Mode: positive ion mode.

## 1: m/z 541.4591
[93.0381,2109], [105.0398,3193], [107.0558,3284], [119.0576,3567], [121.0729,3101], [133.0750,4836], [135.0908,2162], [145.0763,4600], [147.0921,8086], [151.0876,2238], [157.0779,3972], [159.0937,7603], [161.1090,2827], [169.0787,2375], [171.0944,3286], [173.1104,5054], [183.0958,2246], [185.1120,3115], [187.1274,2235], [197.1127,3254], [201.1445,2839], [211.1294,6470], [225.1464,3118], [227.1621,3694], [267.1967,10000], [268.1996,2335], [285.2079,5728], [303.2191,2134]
No formula scored well. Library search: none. tR 9.9 min.

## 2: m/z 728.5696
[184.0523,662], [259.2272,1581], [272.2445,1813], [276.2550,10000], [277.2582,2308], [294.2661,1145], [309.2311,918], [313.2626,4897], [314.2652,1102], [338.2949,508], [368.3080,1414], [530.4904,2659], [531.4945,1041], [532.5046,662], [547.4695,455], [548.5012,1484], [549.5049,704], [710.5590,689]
Ion formula probably C41H78NO9+. tR 9.3 min.

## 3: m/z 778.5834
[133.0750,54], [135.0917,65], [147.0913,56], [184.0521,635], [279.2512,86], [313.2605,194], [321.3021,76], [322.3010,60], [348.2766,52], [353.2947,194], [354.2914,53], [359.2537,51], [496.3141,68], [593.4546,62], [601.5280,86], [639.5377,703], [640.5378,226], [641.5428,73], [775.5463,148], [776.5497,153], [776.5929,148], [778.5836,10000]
Ion formula probably C43H81NNaO9+. This ion alone may not settle the call. tR 9.9 min.

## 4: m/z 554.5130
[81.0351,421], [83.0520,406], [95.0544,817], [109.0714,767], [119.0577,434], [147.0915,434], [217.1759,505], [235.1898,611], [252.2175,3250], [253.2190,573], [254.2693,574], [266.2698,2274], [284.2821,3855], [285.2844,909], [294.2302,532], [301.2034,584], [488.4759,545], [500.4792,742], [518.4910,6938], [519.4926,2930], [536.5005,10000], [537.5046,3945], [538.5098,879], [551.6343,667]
Precursor loses H2O to 536.5005, 2 H2O to 518.4910. No formula scored well. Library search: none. tR 10.2 min.

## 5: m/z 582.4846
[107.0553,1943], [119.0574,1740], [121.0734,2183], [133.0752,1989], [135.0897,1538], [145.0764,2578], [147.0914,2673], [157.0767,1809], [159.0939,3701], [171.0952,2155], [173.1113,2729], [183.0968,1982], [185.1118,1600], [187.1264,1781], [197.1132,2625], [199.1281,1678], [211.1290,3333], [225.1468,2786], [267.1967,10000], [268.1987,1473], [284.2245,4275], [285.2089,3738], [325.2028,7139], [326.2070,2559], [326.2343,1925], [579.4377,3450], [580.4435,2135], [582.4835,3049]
No formula scored well. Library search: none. tR 9.8 min.

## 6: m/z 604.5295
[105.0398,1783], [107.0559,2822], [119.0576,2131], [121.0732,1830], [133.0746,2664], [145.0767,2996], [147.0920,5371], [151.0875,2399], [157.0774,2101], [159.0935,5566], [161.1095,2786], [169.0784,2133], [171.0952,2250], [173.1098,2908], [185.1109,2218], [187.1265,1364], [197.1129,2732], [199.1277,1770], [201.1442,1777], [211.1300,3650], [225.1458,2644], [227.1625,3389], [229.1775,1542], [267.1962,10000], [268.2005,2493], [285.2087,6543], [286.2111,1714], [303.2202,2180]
No formula scored well. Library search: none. tR 10.1 min.

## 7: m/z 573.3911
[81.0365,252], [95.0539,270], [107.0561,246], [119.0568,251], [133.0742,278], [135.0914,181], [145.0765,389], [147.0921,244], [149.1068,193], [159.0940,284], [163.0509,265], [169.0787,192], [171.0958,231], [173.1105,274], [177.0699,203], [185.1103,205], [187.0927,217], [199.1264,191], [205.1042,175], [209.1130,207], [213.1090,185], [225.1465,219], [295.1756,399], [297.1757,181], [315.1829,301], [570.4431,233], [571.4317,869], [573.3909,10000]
Low-mass fragments fit 149.1068 C9H13N2+, 135.0914 C8H11N2+. No formula scored well. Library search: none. tR 9.7 min.

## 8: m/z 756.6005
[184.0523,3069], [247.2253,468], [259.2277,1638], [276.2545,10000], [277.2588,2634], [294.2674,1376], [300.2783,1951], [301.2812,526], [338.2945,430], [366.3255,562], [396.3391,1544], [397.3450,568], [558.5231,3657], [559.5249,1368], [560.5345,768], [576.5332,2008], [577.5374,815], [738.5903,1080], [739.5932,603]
Ion formula probably C43H82NO9+. This scan alone may not settle the call. tR 9.9 min.

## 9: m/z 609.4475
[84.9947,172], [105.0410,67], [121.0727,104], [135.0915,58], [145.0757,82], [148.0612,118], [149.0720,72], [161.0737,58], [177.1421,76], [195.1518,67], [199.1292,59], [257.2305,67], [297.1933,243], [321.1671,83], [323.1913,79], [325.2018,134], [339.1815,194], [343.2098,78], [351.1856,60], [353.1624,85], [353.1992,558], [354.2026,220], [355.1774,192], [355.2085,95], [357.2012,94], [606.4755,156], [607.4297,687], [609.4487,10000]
Low-mass fragments fit 135.0915 C8H11N2+. No formula scored well. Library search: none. tR 9.6 min.

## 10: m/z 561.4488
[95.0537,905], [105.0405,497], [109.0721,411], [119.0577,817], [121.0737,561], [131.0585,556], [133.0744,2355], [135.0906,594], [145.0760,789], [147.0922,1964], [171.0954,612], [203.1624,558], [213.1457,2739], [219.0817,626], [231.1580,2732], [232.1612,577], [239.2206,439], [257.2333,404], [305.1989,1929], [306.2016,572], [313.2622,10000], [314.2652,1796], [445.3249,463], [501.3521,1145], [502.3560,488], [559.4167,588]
No formula scored well. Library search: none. tR 9.2 min.

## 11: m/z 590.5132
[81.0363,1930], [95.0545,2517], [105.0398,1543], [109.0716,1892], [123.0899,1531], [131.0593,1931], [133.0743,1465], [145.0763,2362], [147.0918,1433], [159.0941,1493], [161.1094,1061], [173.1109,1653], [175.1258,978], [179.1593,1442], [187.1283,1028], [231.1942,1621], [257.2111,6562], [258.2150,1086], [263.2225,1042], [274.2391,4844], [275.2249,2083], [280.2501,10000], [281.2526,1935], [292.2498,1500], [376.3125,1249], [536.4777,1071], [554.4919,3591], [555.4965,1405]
Precursor loses 2 H2O to 554.4919. No formula scored well. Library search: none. tR 10.1 min.

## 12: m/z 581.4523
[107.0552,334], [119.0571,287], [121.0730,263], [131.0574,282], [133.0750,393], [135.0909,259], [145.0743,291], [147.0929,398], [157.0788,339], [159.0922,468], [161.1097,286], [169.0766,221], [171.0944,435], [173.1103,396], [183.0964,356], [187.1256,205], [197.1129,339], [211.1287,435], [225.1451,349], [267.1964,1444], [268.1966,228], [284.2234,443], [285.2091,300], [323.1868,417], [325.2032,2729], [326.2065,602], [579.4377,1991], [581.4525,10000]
Low-mass fragments fit 169.0766 C11H9N2+. No formula scored well. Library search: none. tR 9.9 min.

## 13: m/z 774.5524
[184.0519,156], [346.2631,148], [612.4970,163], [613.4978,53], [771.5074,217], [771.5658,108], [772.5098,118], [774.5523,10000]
Ion formula probably C43H77NNaO9+. This scan alone may not settle the call. tR 9.3 min.

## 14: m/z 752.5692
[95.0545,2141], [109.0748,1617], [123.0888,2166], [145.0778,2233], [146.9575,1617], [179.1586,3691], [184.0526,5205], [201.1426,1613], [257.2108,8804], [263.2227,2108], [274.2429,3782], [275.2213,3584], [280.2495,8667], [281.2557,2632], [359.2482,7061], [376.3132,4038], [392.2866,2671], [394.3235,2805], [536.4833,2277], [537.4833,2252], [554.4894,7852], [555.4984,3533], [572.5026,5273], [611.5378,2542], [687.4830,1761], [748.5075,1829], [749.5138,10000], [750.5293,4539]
Precursor loses C6H12O6 to 572.5026. No formula scored well. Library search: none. tR 9.4 min.

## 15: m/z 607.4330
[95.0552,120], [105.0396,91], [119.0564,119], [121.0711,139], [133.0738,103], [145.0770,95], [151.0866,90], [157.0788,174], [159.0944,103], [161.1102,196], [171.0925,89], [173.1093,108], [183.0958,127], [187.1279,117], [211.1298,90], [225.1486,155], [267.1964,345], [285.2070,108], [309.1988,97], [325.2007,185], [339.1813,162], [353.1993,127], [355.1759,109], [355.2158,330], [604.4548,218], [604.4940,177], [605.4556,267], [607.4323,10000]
Low-mass fragments fit 151.0866 C8H11N2O+. No formula scored well. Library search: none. tR 9.9 min.

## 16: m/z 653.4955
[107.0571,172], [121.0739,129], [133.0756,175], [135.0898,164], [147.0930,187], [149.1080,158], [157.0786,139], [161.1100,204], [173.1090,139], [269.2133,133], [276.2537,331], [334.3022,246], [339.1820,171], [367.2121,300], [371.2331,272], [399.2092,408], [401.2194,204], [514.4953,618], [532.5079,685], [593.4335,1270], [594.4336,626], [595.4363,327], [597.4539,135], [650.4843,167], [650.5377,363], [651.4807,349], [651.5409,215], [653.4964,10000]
Low-mass fragments fit 133.0756 C8H9N2+. No formula scored well. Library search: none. tR 9.6 min.

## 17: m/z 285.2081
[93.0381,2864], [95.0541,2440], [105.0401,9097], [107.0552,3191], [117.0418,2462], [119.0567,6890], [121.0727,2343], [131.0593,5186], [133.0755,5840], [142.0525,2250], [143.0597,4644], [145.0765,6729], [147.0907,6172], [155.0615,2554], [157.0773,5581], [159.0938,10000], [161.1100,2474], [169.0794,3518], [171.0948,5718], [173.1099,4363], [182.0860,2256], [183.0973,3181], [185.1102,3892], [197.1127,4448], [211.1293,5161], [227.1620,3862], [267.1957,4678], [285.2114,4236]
Low-mass fragments fit 133.0755 C8H9N2+. No formula scored well. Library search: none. tR 10.1 min.

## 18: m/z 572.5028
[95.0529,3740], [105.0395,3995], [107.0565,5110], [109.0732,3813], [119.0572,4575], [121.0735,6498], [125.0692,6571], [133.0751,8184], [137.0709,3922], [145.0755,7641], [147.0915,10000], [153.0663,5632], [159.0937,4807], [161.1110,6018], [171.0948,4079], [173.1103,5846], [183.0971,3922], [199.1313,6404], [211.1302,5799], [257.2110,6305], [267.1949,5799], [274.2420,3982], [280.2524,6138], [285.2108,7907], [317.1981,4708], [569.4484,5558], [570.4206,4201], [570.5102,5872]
Low-mass fragments fit 153.0663 C7H9N2O2+, 137.0709 C7H9N2O+. No formula scored well. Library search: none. tR 10.1 min.

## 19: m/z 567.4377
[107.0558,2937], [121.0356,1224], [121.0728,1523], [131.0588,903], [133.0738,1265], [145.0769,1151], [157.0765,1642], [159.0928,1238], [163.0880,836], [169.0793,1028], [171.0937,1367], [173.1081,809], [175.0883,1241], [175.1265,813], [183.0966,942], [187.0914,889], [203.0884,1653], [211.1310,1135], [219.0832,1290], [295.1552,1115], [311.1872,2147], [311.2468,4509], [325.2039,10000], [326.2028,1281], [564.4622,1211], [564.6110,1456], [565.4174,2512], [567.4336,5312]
No formula scored well. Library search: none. tR 9.9 min.

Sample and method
Species: Sarcophyton glaucum
Acquired on: maXis
Study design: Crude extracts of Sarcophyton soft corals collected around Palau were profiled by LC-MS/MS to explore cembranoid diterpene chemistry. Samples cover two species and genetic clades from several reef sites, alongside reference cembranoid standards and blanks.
Strain: S. glaucum clade D
Method: C18 reverse phase, ESI positive, maXis
Setting: KB Channel
Extract: dichloromethane-methanol (1:1)
Latitude and longitude as deposited: 7.31 N, 134.52 E
Material: soft coral crude extract
Study: Sarcophyton coral samples from Palau
